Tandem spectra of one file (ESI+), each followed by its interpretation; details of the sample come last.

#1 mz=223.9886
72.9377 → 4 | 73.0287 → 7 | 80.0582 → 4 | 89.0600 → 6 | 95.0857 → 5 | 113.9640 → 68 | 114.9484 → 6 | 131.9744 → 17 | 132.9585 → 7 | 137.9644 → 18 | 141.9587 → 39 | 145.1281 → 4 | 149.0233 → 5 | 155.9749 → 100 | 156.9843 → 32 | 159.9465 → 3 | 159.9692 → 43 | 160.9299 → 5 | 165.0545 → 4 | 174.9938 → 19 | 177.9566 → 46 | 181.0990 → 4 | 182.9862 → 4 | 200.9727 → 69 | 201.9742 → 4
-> Reads as inorganic or metal-containing ion. Eluted at 4.2 min.

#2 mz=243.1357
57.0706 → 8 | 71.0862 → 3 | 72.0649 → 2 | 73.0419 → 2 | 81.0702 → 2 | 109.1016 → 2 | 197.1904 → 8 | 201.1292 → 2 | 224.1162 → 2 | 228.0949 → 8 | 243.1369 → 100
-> Composition C14H20NaO2+; not identified further. Another ion of the same compound would help confirm this. Eluted at 4.3 min.

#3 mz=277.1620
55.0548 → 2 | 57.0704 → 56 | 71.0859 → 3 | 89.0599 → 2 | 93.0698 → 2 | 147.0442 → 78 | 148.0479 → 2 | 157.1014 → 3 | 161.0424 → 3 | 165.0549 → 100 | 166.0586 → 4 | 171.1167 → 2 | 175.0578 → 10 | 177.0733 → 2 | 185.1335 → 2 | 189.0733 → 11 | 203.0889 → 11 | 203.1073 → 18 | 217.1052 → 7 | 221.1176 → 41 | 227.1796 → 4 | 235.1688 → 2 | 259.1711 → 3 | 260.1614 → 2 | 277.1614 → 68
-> Best ion formula, uncertain: C17H25OS+. A better scan would help confirm this. Much of the strong signal is not assigned to this ion. Eluted at 4.1 min.

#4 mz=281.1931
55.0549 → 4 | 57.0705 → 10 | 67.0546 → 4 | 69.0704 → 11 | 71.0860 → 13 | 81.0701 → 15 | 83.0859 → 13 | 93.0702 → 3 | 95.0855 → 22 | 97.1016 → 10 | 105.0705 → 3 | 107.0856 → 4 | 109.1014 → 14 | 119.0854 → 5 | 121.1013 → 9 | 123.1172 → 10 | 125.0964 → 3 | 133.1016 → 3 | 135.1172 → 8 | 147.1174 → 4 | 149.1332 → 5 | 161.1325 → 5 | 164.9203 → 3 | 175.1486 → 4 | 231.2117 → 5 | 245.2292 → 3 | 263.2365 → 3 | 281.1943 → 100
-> Candidate ion formulas, none certain: C17H29OS+ (score 0.28, explains 100%). Small ions: 161.1325 C12H17+, 149.1332 C11H17+, 147.1174 C11H15+, 135.1172 C10H15+, 133.1016 C10H13+, 123.1172 C9H15+, 121.1013 C9H13+, 119.0854 C9H11+, 109.1014 C8H13+, 107.0856 C8H11+, 105.0705 C8H9+, 97.1016 C7H13+, 95.0855 C7H11+, 93.0702 C7H9+, 83.0859 C6H11+, 81.0701 C6H9+, 71.0860 C5H11+, 69.0704 C5H9+, 67.0546 C5H7+, 57.0705 C4H9+, 55.0549 C4H7+. Eluted at 4.1 min.

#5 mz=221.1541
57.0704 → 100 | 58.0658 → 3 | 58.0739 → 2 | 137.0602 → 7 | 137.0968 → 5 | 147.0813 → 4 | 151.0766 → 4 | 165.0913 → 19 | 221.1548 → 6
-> [M+H]+ of C14H20O2, probably 2,6-Di-tert-butyl-1,4-benzoquinone, CC(C)(C)C1=CC(=O)C=C(C(C)(C)C)C1=O. Eluted at 4.3 min.
Assigned peaks: 57.0704 C4H9+ from *C(C)(C)C; 137.0602 C8H9O2+ loss of C6H12; 137.0968 C9H13O+ loss of C5H8O; 147.0813 C10H11O+ loss of C4H10O; 165.0913 C10H13O2+ from *C1=CC(=O)C=C(C(C)(C)C)C1=O; 221.1548 C14H21O2+ (precursor)
Chance of each structure for C14H20O2 [M+H]+: 2,6-Di-tert-butyl-1,4-benzoquinone, CC(C)(C)C1=CC(=O)C=C(C(C)(C)C)C1=O 80%; CC(C)(C)C1=CC(=O)C(C(C)(C)C)=CC1=O 8%; none of these 12%

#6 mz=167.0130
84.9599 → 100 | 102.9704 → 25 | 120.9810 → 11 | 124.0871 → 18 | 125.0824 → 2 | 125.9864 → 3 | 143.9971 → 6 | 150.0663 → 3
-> Reads as calcium adduct ion (CaC5H7N2O2+). Eluted at 4.2 min.

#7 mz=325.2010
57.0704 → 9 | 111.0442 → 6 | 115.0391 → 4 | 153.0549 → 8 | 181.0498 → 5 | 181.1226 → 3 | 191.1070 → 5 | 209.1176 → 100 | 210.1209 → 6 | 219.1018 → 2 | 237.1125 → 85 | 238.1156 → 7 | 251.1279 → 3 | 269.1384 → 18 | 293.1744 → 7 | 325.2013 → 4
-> C18H29O5+; most likely C18H28O5 as [M+H]+. No structure assigned. Eluted at 4.2 min.
Assigned peaks: 57.0704 C4H9+; 111.0442 C6H7O2+; 153.0549 C8H9O3+; 181.0498 C9H9O4+; 191.1070 C12H15O2+; 209.1176 C12H17O3+; 237.1125 C13H17O4+ loss of C5H12O; 269.1384 C14H21O5+ loss of C4H8; 293.1744 C17H25O4+ loss of CH4O; 325.2013 C18H29O5+ (precursor)

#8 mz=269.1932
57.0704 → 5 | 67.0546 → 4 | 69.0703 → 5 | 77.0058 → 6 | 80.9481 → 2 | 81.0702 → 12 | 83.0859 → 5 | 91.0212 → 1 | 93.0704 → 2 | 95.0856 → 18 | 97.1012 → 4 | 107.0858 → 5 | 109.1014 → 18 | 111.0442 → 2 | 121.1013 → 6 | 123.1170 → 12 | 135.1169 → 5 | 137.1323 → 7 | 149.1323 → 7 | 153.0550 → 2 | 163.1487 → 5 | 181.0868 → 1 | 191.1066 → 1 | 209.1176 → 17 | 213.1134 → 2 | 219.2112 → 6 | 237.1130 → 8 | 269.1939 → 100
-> Small ions: 163.1487 C12H19+, 149.1323 C11H17+, 137.1323 C10H17+, 135.1169 C10H15+, 123.1170 C9H15+, 121.1013 C9H13+, 109.1014 C8H13+, 107.0858 C8H11+, 97.1012 C7H13+, 95.0856 C7H11+, 93.0704 C7H9+, 83.0859 C6H11+, 81.0702 C6H9+, 69.0703 C5H9+, 67.0546 C5H7+, 57.0704 C4H9+. Eluted at 4.2 min.

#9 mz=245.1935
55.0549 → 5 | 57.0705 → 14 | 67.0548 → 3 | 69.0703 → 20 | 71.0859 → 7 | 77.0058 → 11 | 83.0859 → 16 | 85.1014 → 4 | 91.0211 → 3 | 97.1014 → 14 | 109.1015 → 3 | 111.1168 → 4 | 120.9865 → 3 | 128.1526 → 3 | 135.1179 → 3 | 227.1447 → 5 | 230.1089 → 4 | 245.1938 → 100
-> C14H29OS+; most likely C14H28OS as [M+H]+. No structure assigned. Eluted at 4.2 min.
Assigned peaks: 55.0549 C4H7+; 57.0705 C4H9+; 67.0548 C5H7+; 69.0703 C5H9+; 71.0859 C5H11+; 77.0058 C2H5OS+; 83.0859 C6H11+; 85.1014 C6H13+; 91.0211 C3H7OS+; 97.1014 C7H13+; 109.1015 C8H13+; 111.1168 C8H15+; 245.1938 C14H29OS+ (precursor)

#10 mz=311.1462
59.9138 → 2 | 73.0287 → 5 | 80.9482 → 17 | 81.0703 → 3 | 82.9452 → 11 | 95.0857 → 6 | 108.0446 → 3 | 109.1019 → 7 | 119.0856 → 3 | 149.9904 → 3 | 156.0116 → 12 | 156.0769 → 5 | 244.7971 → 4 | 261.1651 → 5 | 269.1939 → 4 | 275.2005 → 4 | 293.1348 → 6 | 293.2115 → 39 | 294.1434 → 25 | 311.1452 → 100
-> Best ion formula, uncertain: C14H24NaO6+. The call may need more than this one scan. Eluted at 4.2 min.

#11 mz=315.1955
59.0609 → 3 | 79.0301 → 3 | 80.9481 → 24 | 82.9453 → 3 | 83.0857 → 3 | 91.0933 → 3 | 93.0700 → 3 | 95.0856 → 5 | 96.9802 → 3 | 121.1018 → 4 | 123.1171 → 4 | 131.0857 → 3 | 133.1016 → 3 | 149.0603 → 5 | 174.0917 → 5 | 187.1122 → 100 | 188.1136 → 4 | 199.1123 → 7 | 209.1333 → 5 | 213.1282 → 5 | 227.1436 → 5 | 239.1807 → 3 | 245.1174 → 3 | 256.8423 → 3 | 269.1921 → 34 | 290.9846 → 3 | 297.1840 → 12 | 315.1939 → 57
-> [M+H]+ of C20H26O3; a weak lead is CC(C)c1ccc2c(c1)C(=O)CC1C(C)(C(=O)O)CCCC21C or something close to it. Likely class: Prenol lipids. Eluted at 4.2 min.
Assigned peaks: 95.0856 C7H11+; 121.1018 C9H13+; 123.1171 C9H15+; 149.0603 C9H9O2+; 187.1122 C13H15O+; 199.1123 C14H15O+; 209.1333 C16H17+; 213.1282 C15H17O+; 227.1436 C16H19O+ loss of C4H8O2; 297.1840 C20H25O2+ loss of H2O; 315.1939 C20H27O3+ (precursor)
Chance of each structure for C20H26O3 [M+H]+: CC(C)c1ccc2c(c1)C(=O)CC1C(C)(C(=O)O)CCCC21C 45%; CC(C)c1ccc2c(c1)C(=O)CC1C(C)(OC=O)CCCC21C 8%; 12-Oxograndiflorenic acid, C=C1CC23CCC4C(C)(C(=O)O)CCCC4(C)C2=CC(=O)C1C3 6%; CC(C)c1ccc2c(c1)CC(=O)C1C(C)(C(=O)O)CCCC21C 5%; CC(C)c1ccc2c(c1)C(=O)CC1(C)C(C(=O)O)CCCC21C 4%; none of these 32%

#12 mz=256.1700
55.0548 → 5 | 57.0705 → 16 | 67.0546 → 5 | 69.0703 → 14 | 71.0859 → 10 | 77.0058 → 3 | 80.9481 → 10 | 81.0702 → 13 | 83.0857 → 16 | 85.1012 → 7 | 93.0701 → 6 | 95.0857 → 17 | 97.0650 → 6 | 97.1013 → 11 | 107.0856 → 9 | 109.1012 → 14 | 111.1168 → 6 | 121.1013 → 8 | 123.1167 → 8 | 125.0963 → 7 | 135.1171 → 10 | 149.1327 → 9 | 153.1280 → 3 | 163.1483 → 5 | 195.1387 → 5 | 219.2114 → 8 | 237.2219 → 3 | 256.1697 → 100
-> Best ion formula, uncertain: C17H22NO+. Eluted at 4.3 min.
Assigned peaks: 55.0548 C4H7+; 57.0705 C4H9+; 67.0546 C5H7+; 69.0703 C5H9+; 71.0859 C5H11+; 81.0702 C6H9+; 83.0857 C6H11+; 85.1012 C6H13+; 93.0701 C7H9+; 95.0857 C7H11+; 97.0650 C6H9O+; 97.1013 C7H13+; 107.0856 C8H11+; 109.1012 C8H13+; 111.1168 C8H15+; 121.1013 C9H13+; 123.1167 C9H15+; 125.0963 C8H13O+; 135.1171 C10H15+; 149.1327 C11H17+; 153.1280 C10H17O+; 163.1483 C12H19+ loss of C5H3NO; 256.1697 C17H22NO+ (precursor)

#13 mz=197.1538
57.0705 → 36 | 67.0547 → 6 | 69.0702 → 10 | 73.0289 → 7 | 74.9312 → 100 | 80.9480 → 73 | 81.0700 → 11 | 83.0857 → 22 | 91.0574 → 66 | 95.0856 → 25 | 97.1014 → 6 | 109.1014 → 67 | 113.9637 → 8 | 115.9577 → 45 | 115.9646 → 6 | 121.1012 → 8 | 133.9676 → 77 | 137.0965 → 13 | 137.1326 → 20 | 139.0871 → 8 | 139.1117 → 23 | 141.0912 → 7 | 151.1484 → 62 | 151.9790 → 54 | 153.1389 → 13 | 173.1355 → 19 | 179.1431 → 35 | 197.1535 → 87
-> C12H21O2+; most likely C12H20O2 as [M+H]+. No structure assigned. Much of the strong signal is not assigned to this ion. Eluted at 4.1 min.

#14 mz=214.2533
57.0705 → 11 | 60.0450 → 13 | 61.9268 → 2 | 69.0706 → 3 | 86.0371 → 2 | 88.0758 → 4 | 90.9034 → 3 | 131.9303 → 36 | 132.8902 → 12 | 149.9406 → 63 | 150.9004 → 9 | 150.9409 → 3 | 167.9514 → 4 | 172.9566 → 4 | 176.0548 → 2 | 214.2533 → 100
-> Best ion formula, uncertain: C14H32N+. Eluted at 4.2 min.

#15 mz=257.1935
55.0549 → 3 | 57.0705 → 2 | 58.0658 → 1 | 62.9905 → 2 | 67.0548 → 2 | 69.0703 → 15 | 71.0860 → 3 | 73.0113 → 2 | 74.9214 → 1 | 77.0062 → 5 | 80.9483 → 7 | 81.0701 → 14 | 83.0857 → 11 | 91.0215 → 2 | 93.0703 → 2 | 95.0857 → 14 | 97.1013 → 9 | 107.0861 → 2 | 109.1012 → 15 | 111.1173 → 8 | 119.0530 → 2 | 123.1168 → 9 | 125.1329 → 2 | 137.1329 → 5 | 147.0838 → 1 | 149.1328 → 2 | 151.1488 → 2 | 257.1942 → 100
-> Candidate ion formulas, none certain: C15H29OS+ (score 0.78, explains 94%). Assuming C15H29OS+: main product ions: 151.1488 C11H19+, 149.1328 C11H17+, 147.0838 C7H15OS+, 137.1329 C10H17+, 125.1329 C9H17+, 123.1168 C9H15+, 119.0530 C5H11OS+, 111.1173 C8H15+, 109.1012 C8H13+, 107.0861 C8H11+, 97.1013 C7H13+, 95.0857 C7H11+, 93.0703 C7H9+, 91.0215 C3H7OS+, 83.0857 C6H11+, 81.0701 C6H9+, 77.0062 C2H5OS+, 73.0113 C3H5S+, 71.0860 C5H11+, 69.0703 C5H9+, 67.0548 C5H7+, 62.9905 CH3OS+, 57.0705 C4H9+, 55.0549 C4H7+. Eluted at 4.2 min.

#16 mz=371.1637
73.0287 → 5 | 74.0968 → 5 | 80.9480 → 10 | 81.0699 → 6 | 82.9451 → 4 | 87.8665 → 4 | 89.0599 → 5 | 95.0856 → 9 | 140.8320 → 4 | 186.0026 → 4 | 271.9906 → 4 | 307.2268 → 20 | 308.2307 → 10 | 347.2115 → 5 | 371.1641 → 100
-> Small ions: 95.0856 C7H11+, 89.0599 C4H9O2+, 81.0699 C6H9+, 74.0968 C4H12N+, 73.0287 C3H5O2+. Possible markers: 89.0599 (polyethylene glycol unit). Eluted at 4.2 min.

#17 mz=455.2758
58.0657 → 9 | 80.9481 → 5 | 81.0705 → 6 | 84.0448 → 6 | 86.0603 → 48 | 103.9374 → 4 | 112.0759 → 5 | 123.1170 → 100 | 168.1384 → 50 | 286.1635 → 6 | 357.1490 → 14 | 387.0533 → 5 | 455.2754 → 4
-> Composition C21H44O8P+; not identified further. A better scan would help confirm this. Much of the strong signal is not assigned to this ion. Eluted at 4.3 min.

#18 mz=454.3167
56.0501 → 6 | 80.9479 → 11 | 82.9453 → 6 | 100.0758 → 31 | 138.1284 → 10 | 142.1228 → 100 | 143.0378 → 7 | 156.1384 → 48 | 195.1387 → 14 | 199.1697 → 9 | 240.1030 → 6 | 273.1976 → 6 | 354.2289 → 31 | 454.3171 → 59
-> C25H44NO6+; most likely C25H43NO6 as [M+H]+. No structure assigned. Eluted at 4.2 min.
Assigned peaks: 56.0501 C3H6N+; 100.0758 C5H10NO+; 138.1284 C9H16N+; 142.1228 C8H16NO+; 156.1384 C9H18NO+; 195.1387 C12H19O2+; 199.1697 C12H23O2+; 240.1030 C15H14NO2+; 354.2289 C19H32NO5+; 454.3171 C25H44NO6+ (precursor)

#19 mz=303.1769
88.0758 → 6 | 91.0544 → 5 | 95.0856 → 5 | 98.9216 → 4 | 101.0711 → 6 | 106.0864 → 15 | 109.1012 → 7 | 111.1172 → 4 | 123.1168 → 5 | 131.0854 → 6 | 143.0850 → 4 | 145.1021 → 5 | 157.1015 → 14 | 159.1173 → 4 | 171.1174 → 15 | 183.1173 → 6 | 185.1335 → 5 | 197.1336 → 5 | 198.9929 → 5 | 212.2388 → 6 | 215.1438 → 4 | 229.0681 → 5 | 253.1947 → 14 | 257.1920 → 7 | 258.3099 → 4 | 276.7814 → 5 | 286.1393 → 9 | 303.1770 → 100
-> Small ions: 171.1174 C13H15+, 159.1173 C12H15+, 157.1015 C12H13+, 145.1021 C11H13+, 143.0850 C11H11+, 131.0854 C10H11+, 123.1168 C9H15+, 111.1172 C8H15+, 109.1012 C8H13+, 106.0864 C4H12NO2+, 101.0711 C4H9N2O+, 95.0856 C7H11+, 91.0544 C7H7+, 88.0758 C4H10NO+. Possible markers: 91.0544 (benzyl or tropylium). Eluted at 4.1 min.

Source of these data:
Source given for the study: environmental samples
MS platform: Q Exactive
Preparation in this study: C18 reversed-phase UHPLC on a Thermo Q Exactive, positive-mode data-dependent LC-MS/MS.
Method: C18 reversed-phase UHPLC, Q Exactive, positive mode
Title: EMP 500 Metabolomics
